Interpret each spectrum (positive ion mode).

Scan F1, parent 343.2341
strong (>30%): 325.2233 [C16H29N4O3+ (loss of H2O)]
medium (5-30%): 100.1120 [C6H14N+] 126.1278 [C8H16N+] 158.0814 [C7H12NO3+] 343.2377 [C16H31N4O4+ precursor]
weak (<5%): 70.0655 84.0813 114.0662 [C4H8N3O+] 116.0709 283.2136 [C14H27N4O2+ (loss of C2H4O2)]
What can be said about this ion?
Ion formula probably C16H31N4O4+. This scan alone may not settle the call. Observed at 3.1 min.

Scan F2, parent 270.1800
strong (>30%): 252.1706 [C13H22N3O2+ (loss of H2O)]
medium (5-30%): 132.0767 [C4H10N3O2+] 224.1761 [C12H22N3O+ (loss of CH2O2)] 270.1804 [C13H24N3O3+ precursor]
weak (<5%): 70.0653 86.0967 90.0546 105.0699 182.1540 200.1646
Annotation?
Ion C13H24N3O3+, likely [M+H]+ of C13H23N3O3; structure open. Observed at 3.0 min.

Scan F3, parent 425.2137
strong (>30%): 86.0965 [C5H12N+] 425.2130 [C18H29N6O6+ precursor]
medium (5-30%): 70.0655 [C4H8N+] 72.0812 [C4H10N+] 100.0757 [C5H10NO+] 107.0490 [C7H7O+] 312.1496
weak (<5%): 84.0808 [C5H10N+] 118.0864 [C5H12NO2+] 354.7792
What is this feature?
Ion formula probably C18H29N6O6+. The call may need more than this one scan. Observed at 2.8 min.
Candidates for C18H28N6O6 [M+H]+, with the chance of each: Ser-Arg-Tyr, NC(N)=NCCCC(NC(=O)C(N)CO)C(=O)NC(Cc1ccc(O)cc1)C(=O)O (0.22); other (0.78)

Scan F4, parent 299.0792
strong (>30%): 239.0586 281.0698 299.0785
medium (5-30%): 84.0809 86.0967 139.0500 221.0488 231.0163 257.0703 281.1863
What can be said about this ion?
Reads as metal adduct ion. Observed at 2.8 min.

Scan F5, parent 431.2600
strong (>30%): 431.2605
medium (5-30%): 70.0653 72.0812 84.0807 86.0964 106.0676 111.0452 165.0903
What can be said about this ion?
By mass alone: 86.0964 C5H12N+, 84.0807 C5H10N+, 72.0812 C4H10N+, 70.0653 C4H8N+. Possible markers: 86.0964 (leucine or isoleucine immonium), 84.0807 (lysine or pipecolate immonium), 70.0653 (proline immonium). Observed at 2.9 min.

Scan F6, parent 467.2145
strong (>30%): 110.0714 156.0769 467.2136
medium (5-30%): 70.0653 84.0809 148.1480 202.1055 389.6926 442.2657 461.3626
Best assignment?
The ion is C24H32N2NaO6+. This ion alone may not settle the call. Observed at 3.4 min.

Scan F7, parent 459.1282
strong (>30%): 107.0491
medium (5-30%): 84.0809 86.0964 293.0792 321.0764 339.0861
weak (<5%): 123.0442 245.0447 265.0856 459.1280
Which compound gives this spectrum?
By mass alone: 107.0491 C7H7O+, 86.0964 C5H12N+, 84.0809 C5H10N+. Observed at 2.9 min.

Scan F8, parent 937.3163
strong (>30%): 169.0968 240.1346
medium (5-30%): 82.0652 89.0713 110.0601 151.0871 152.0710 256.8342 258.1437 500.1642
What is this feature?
By mass alone: 152.0710 C8H10NO2+, 151.0871 C8H11N2O+, 110.0601 C6H8NO+, 89.0713 C3H9N2O+, 82.0652 C5H8N+. Observed at 2.3 min.

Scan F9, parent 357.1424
strong (>30%): 357.1418 [C17H22N2NaO5+ precursor]
medium (5-30%): 70.0656 [C4H8N+] 73.0572 84.0808 [C5H10N+] 86.0965 [C5H12N+] 107.9428 121.0187 129.1014 [C6H13N2O+] 163.0602 [C6H11O5+] 217.0704 [C10H12NNaO3+•]
Best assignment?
Ion formula probably C17H22N2NaO5+. This ion alone may not settle the call. Observed at 2.9 min.

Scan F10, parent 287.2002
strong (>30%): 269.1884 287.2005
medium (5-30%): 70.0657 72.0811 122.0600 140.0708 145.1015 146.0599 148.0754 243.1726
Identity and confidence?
By mass alone: 145.1015 C11H13+, 72.0811 C4H10N+, 70.0657 C4H8N+. Possible markers: 70.0657 (proline immonium). Observed at 2.3 min.

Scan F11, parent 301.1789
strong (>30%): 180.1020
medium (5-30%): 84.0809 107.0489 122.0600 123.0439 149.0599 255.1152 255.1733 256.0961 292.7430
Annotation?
By mass alone: 123.0439 C7H7O2+, 122.0600 C7H8NO+, 107.0489 C7H7O+, 84.0809 C5H10N+. Possible markers: 84.0809 (lysine or pipecolate immonium). Observed at 3.1 min.

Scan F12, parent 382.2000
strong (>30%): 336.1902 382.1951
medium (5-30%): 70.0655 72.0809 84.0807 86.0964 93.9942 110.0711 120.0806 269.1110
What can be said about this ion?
By mass alone: 120.0806 C8H10N+, 110.0711 C5H8N3+, 86.0964 C5H12N+, 84.0807 C5H10N+, 72.0809 C4H10N+, 70.0655 C4H8N+. Possible markers: 110.0711 (histidine immonium), 86.0964 (leucine or isoleucine immonium), 84.0807 (lysine or pipecolate immonium). Observed at 2.4 min.

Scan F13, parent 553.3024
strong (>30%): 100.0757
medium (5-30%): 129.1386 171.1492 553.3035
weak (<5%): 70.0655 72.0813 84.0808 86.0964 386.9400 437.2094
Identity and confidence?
By mass alone: 171.1492 C9H19N2O+, 129.1386 C7H17N2+, 100.0757 C5H10NO+. Observed at 2.7 min.

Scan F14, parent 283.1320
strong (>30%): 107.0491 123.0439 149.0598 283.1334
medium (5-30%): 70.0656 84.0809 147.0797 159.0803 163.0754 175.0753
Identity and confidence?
By mass alone: 123.0439 C7H7O2+, 107.0491 C7H7O+, 84.0809 C5H10N+, 70.0656 C4H8N+. Possible markers: 84.0809 (lysine or pipecolate immonium). Observed at 3.1 min.

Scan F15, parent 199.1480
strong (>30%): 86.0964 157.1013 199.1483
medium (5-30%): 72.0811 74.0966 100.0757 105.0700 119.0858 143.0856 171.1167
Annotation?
Mass differences fit C2H4 to 171.1167, C3H6 to 157.1013, C4H8 to 143.0856. By mass alone: 171.1167 C13H15+, 157.1013 C12H13+, 143.0856 C11H11+, 119.0858 C9H11+, 105.0700 C8H9+. Observed at 2.6 min.

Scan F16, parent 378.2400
strong (>30%): 72.0810 [C4H10N+] 86.0965 [C5H12N+] 120.0809 [C8H10N+] 185.1645 [C10H21N2O+]
medium (5-30%): 70.0653 [C4H8N+] 84.0808 [C5H10N+] 143.1095 213.1593 [C11H21N2O2+] 233.1653 [C14H21N2O+] 378.2346 [C20H32N3O4+ precursor]
Identity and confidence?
[M+H]+ of C20H31N3O4; a weak lead is Val-Ile-Phe, CCC(C)C(NC(=O)C(N)C(C)C)C(=O)NC(Cc1ccccc1)C(=O)O or something close to it. Observed at 3.1 min.
Candidates for C20H31N3O4 [M+H]+, with the chance of each: Val-Leu-Phe, CC(C)CC(NC(=O)C(N)C(C)C)C(=O)NC(Cc1ccccc1)C(=O)O (0.19); Val-Ile-Phe, CCC(C)C(NC(=O)C(N)C(C)C)C(=O)NC(Cc1ccccc1)C(=O)O (0.08); other (0.73)

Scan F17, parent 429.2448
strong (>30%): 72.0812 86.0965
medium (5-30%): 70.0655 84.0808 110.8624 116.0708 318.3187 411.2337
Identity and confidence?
Tentative formulas, best first: C17H37N2O10+ (score 0.41, explains 83%). Mass differences fit H2O to 411.2337. By mass alone: 116.0708 C5H10NO2+, 86.0965 C5H12N+, 84.0808 C5H10N+, 72.0812 C4H10N+, 70.0655 C4H8N+. Possible markers: 86.0965 (leucine or isoleucine immonium), 84.0808 (lysine or pipecolate immonium), 70.0655 (proline immonium). Observed at 3.0 min.

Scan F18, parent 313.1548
strong (>30%): 120.0808 [C8H10N+] 123.0439 [C7H7O2+]
medium (5-30%): 84.0808 [C5H10N+] 107.0492 [C7H7O+] 145.0647 [C10H9O+] 166.0865 [C9H12NO2+] 203.0696 [C12H11O3+] 243.0650 249.1637 295.0956
What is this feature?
Likely Phe-Phe, NC(Cc1ccccc1)C(=O)NC(Cc1ccccc1)C(=O)O or a close isomer (C18H20N2O3, [M+H]+). Likely class: Carboxylic acids and derivatives. Observed at 2.9 min.
Candidates for C18H20N2O3 [M+H]+, with the chance of each: Phe-Phe, NC(Cc1ccccc1)C(=O)NC(Cc1ccccc1)C(=O)O (0.87); other (0.13)

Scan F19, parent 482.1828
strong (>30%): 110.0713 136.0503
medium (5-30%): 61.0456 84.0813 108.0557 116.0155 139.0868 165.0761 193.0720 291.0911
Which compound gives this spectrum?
Tentative formulas, best first: C22H29N5NaO4S+ (score 0.23, explains 94%). By mass alone: 139.0868 C7H11N2O+, 110.0713 C5H8N3+, 108.0557 C5H6N3+, 84.0813 C5H10N+. Possible markers: 110.0713 (histidine immonium). Observed at 2.2 min.

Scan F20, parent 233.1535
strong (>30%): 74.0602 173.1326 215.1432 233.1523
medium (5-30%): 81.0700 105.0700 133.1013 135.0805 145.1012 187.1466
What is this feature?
Mass differences fit H2O to 215.1432, C2H4O2 to 173.1326. By mass alone: 173.1326 C13H17+, 145.1012 C11H13+, 135.0805 C9H11O+, 133.1013 C10H13+, 105.0700 C8H9+, 81.0700 C6H9+. Observed at 2.4 min.

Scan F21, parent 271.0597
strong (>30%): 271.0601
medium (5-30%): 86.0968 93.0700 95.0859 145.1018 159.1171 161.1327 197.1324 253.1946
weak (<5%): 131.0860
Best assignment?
By mass alone: 131.0860 C10H11+, 93.0700 C7H9+, 86.0968 C5H12N+. Possible markers: 86.0968 (leucine or isoleucine immonium). Observed at 3.3 min.

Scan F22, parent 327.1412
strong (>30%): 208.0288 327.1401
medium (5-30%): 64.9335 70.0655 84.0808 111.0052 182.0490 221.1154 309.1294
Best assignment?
By mass alone: 84.0808 C5H10N+, 70.0655 C4H8N+. Possible markers: 84.0808 (lysine or pipecolate immonium), 70.0655 (proline immonium). Observed at 2.5 min.

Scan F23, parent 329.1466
strong (>30%): 329.1472 [C16H22N2NaO4+ precursor]
medium (5-30%): 84.0807 [C5H10N+] 191.0556 [C8H10NNaO3+•]
weak (<5%): 70.0655 [C4H8N+] 86.0965 [C5H12N+] 123.0441 [C7H7O2+] 130.0859 [C6H12NO2+] 196.1693 216.0253 293.0800
Best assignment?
Ion formula probably C16H22N2NaO4+. Observed at 3.1 min.

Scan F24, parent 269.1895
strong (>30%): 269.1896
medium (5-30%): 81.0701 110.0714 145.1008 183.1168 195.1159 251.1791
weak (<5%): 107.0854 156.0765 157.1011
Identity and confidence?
Mass differences fit H2O to 251.1791. By mass alone: 157.1011 C12H13+, 145.1008 C11H13+, 107.0854 C8H11+, 81.0701 C6H9+. Observed at 2.3 min.

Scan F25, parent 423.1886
strong (>30%): 423.1897 [C22H28N2NaO5+ precursor]
medium (5-30%): 84.0810 [C5H10N+] 301.1521 [C15H22N2NaO3+] 364.0797
weak (<5%): 70.0655 [C4H8N+] 72.0811 [C4H10N+] 245.9676 259.1419 [C13H20N2NaO2+] 403.8519 405.1884
What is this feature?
Ion C22H28N2NaO5+, likely [M+Na]+ of C22H28N2O5; structure open. This ion alone may not settle the call. Observed at 3.1 min.

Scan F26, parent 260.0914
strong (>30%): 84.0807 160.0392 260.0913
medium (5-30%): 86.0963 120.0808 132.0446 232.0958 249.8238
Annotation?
The ion is C14H14NO4+. Observed at 2.4 min.

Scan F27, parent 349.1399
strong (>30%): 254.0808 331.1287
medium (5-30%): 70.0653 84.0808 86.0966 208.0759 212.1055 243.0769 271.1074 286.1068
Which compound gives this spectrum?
Tentative formulas, best first: C17H21N2O6+ (score 0.49, explains 78%). Mass differences fit H2O to 331.1287. By mass alone: 86.0966 C5H12N+, 84.0808 C5H10N+, 70.0653 C4H8N+. Possible markers: 84.0808 (lysine or pipecolate immonium). Observed at 2.4 min.

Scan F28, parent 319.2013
strong (>30%): 319.2012 [C18H27N2O3+ precursor]
medium (5-30%): 70.0655 [C4H8N+] 84.0810 [C5H10N+] 86.0964 [C5H12N+] 114.0664 148.1122 [C10H14N+] 277.1288
weak (<5%): 127.0862 [C6H11N2O+] 130.0862 [C6H12NO2+] 277.1904 [C16H25N2O2+ (loss of C2H2O)]
Annotation?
Ion formula probably C18H27N2O3+. This scan alone may not settle the call. Observed at 2.3 min.

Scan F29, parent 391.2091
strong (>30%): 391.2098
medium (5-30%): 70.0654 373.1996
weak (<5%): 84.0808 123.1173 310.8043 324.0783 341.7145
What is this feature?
Mass differences fit H2O to 373.1996. By mass alone: 123.1173 C9H15+, 84.0808 C5H10N+, 70.0654 C4H8N+. Possible markers: 84.0808 (lysine or pipecolate immonium), 70.0654 (proline immonium). Observed at 3.2 min.

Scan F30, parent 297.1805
strong (>30%): 139.0501 [C6H7N2O2+] 297.1792 [C15H25N2O4+ precursor]
medium (5-30%): 84.0810 [C5H10N+] 121.0400 [C6H5N2O+]
weak (<5%): 70.0657 72.0810 81.0699 [C6H9+] 82.0655 279.1559 279.2079
Best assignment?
Ion formula probably C15H25N2O4+. This ion alone may not settle the call. Observed at 2.8 min.

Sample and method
Organism or sample type: Mus musculus
MS platform: Q Exactive
Preparation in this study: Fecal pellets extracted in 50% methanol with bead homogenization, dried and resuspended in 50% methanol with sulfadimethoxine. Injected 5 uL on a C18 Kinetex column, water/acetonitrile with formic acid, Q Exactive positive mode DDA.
Latitude and longitude as deposited: 40.10 N, 107.25 W
Method: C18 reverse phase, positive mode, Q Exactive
Time: day 48
Setting: normal light:dark cycle
Treatment: vehicle (borate-buffered saline)
Strain: C57BL/6N
Material: feces
Social defeat: SHC
Data set: ONR Primary - Stool
Repository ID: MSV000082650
